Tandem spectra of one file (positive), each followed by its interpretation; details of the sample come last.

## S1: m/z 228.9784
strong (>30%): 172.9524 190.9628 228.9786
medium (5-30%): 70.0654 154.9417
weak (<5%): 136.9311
Likely inorganic or metal-containing ion. Retention 3.6 min.

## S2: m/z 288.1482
strong (>30%): 181.0972 [C9H13N2O2+] 229.1007 [C10H17N2O2S+] 288.1486 [C11H22N5O2S+ precursor]
medium (5-30%): 98.0600 [C5H8NO+] 125.0709 [C6H9N2O+] 153.0662 [C7H9N2O2+] 153.1023 [C8H13N2O+] 163.0867 [C9H11N2O+] 228.1165 [C10H18N3OS+] 271.1219 [C11H19N4O2S+]
weak (<5%): 70.0654 [C4H8N+] 154.0500 201.1059 [C9H17N2OS+]
Likely formula C11H21N5O2S ([M+H]+, ion C11H22N5O2S+). Retention 3.6 min.
Structure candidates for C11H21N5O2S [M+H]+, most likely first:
CSCCC1NC(=O)C(CCCNC(=N)N)NC1=O (in silico), p=0.20
other, p=0.80

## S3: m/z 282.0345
strong (>30%): 195.0030 [C3H9NaO6P+] 282.0346 [C6H14NNaO8P+ precursor]
medium (5-30%): 176.9924 [C3H7NaO5P+]
Tentatively glycero-3-phosphoserine, NC(COP(=O)(O)OCC(O)CO)C(=O)O (C6H14NO8P, [M+Na]+). Retention 3.7 min.
Structure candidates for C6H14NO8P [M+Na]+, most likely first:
glycero-3-phosphoserine, NC(COP(=O)(O)OCC(O)CO)C(=O)O, p=0.68
NC(COP(=O)(O)OC(CO)CO)C(=O)O, p=0.07
other, p=0.25

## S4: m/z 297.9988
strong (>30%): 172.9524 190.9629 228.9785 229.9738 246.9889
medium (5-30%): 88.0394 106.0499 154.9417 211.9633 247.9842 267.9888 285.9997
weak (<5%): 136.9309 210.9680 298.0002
Likely inorganic or metal-containing ion. Retention 3.6 min.

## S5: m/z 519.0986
strong (>30%): 88.0394 [C3H6NO2+] 98.9842 [H4O4P+] 106.0499 [C3H8NO3+] 173.0211 [C3H10O6P+] 260.0528 [C6H15NO8P+]
medium (5-30%): 242.0425 [C6H13NO7P+]
weak (<5%): 155.0106 [C3H8O5P+]
Tentatively glycero-3-phosphoserine, NC(COP(=O)(O)OCC(O)CO)C(=O)O (C6H14NO8P, [2M+H]+). Likely class: Glycerophospholipids. Another ion of the same compound would help confirm this. Retention 3.6 min.

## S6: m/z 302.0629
strong (>30%): 90.0550 [C3H8NO2+] 97.0285 [C5H5O2+] 98.9842 [H4O4P+] 116.0707 [C5H10NO2+] 122.0601 [C7H8NO+] 140.0707 [C7H10NO2+] 158.0815 [C7H12NO3+] 168.0656 173.0922 186.0762 302.0630 [C8H17NO9P+ precursor]
medium (5-30%): 70.0654 [C4H8N+] 86.0602 [C4H8NO+] 94.0652 [C6H8N+] 102.0550 [C4H8NO2+] 124.0757 [C7H10NO+] 131.0580 176.0921 [C7H14NO4+] 204.0868 [C8H14NO5+] 214.9898 256.0581 [C7H15NO7P+] 266.0425 [C8H13NO7P+]
Ion formula probably C8H17NO9P+. Retention 3.7 min.
Structure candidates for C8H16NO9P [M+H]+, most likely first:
CC(NCC(=O)C(O)C(O)COP(=O)(O)O)C(=O)O (in silico), p=0.13
other, p=0.87

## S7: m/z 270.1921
strong (>30%): 183.1493 [C10H19N2O+] 211.1443 [C11H19N2O2+] 270.1923 [C12H24N5O2+ precursor]
medium (5-30%): 86.0965 [C5H12N+] 98.0601 [C5H8NO+] 137.0458 [C5H5N4O+] 138.0501 166.1232 [C10H16NO+] 253.1661 [C12H21N4O2+]
weak (<5%): 141.1026 [C7H13N2O+]
[M+H]+ of C12H23N5O2; a weak lead is cyclo(L-Leu-Arg), CC(C)CC1NC(=O)C(CCCNC(=N)N)NC1=O or something close to it. Retention 3.5 min.
Structure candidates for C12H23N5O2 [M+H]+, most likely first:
cyclo(L-Leu-Arg), CC(C)CC1NC(=O)C(CCCNC(=N)N)NC1=O, p=0.26
CCC(C)C1NC(=O)C(CCCNC(=N)N)NC1=O (in silico), p=0.07
other, p=0.67

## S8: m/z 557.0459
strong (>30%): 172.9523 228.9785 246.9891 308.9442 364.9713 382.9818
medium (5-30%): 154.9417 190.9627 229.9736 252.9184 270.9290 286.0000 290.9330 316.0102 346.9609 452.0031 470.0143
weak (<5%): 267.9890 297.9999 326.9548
Likely inorganic or metal-containing ion. Retention 3.6 min.

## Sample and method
Species: Ampelomyces
MS platform: Q Exactive
Method: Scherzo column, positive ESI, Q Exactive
Time: 24 h
Material: fungal Mycelia
Extract: methanol-water (1:1)
Study: Tomato Endophyte Positive Mode
MassIVE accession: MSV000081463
